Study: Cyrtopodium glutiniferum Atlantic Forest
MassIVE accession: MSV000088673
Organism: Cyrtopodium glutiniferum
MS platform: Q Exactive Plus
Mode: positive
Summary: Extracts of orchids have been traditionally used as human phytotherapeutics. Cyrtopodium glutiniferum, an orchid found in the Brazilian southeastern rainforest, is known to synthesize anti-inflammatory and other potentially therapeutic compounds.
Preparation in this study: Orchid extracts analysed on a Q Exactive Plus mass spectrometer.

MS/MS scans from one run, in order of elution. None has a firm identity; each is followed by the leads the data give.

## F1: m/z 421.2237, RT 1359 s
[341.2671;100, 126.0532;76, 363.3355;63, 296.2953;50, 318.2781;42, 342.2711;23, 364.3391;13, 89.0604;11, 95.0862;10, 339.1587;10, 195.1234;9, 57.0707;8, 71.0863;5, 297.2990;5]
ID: Tentatively 2-[2-(2-dodecoxyethoxy)ethoxy]ethyl hydrogen sulfate, CCCCCCCCCCCCOCCOCCOCCOS(=O)(=O)O or a related isomer (C18H38O7S, [M+Na]+).

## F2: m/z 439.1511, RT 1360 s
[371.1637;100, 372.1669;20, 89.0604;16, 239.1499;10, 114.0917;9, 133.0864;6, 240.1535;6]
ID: Fragments with one fitting formula: 133.0864 C6H13O3+, 114.0917 C6H12NO+, 89.0604 C4H9O2+. Often a marker: 89.0604 (polyethylene glycol unit); isomers are possible. No formula scored well. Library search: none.

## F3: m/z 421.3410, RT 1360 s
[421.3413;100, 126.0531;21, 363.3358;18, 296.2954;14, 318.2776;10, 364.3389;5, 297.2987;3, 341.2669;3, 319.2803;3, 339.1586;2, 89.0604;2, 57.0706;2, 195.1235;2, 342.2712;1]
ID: Tentatively pendecamaine, CCCCCCCCCCCCCCCC(=O)NCCC[N+](C)(C)CC(=O)[O-] or a related isomer (C23H46N2O3, [M+Na]+). Class: Carboxylic acids and derivatives.
Possible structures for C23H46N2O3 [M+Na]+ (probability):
- pendecamaine, CCCCCCCCCCCCCCCC(=O)NCCC[N+](C)(C)CC(=O)[O-]: 0.64
- other: 0.36
Peaks:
- 57.0706 = C4H9+
- 126.0531 = C4H9NNaO2+
- 296.2954 = C19H38NO+
- 318.2776 = C19H37NNaO+
- 363.3358 = C21H44N2NaO+ (C2H2O2 lost)
- 421.3413 = C23H46N2NaO3+ (precursor)

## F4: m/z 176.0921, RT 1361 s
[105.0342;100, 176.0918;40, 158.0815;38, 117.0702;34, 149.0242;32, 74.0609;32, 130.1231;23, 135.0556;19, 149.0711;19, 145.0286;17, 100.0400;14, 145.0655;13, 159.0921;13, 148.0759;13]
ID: C7H14NO4+; most likely C7H13NO4 as [M+H]+. No structure assigned.

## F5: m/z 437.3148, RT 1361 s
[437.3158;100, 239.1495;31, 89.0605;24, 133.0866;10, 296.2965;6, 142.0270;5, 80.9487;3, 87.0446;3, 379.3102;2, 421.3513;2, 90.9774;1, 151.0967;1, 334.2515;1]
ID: Neutral losses: C2H8NO4P to 296.2965. Fragments with one fitting formula: 133.0866 C6H13O3+, 89.0605 C4H9O2+, 87.0446 C4H7O2+. Often a marker: 133.0866 (polyethylene glycol unit), 89.0605 (polyethylene glycol unit); isomers are possible. No formula scored well. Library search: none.

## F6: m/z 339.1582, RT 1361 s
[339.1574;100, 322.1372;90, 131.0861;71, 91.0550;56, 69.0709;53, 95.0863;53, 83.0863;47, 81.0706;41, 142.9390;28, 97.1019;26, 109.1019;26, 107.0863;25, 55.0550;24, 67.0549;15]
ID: Fragments with one fitting formula: 131.0861 C10H11+, 109.1019 C8H13+, 107.0863 C8H11+, 97.1019 C7H13+, 95.0863 C7H11+, 91.0550 C7H7+, 83.0863 C6H11+, 81.0706 C6H9+, 67.0549 C5H7+, 55.0550 C4H7+. Often a marker: 91.0550 (benzyl or tropylium); isomers are possible. No formula scored well. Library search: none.

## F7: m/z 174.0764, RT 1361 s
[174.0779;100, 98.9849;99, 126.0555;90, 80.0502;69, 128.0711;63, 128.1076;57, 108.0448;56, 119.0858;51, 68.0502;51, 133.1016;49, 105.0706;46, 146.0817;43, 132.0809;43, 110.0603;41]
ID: Best ion formula, uncertain: C7H12NO4+.
Peaks:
- 68.0502 = C4H6N+
- 80.0502 = C5H6N+ (C2H6O4 lost)
- 108.0448 = C6H6NO+ (CH6O3 lost)
- 110.0603 = C6H8NO+ (CH2O2 + H2O lost)
- 126.0555 = C6H8NO2+ (CH4O2 lost)
- 128.0711 = C6H10NO2+ (CH2O2 lost)
- 146.0817 = C6H12NO3+ (CO lost)
- 174.0779 = C7H12NO4+ (precursor)

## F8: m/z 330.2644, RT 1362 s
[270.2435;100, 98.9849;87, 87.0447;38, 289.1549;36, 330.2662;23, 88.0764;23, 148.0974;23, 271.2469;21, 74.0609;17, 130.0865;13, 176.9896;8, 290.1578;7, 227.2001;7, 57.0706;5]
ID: C18H36NO4+; most likely C18H35NO4 as [M+H]+. No structure assigned.
Possible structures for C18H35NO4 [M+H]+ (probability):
- 2-[dodecanoyl(2-hydroxyethyl)amino]ethyl acetate, CCCCCCCCCCCC(=O)N(CCO)CCOC(C)=O: 0.20
- other: 0.80
Peaks:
- 57.0706 = C4H9+
- 74.0609 = C3H8NO+
- 87.0447 = C4H7O2+
- 88.0764 = C4H10NO+
- 130.0865 = C6H12NO2+
- 148.0974 = C6H14NO3+
- 270.2435 = C16H32NO2+ (C2H4O2 lost)
- 330.2662 = C18H36NO4+ (precursor)
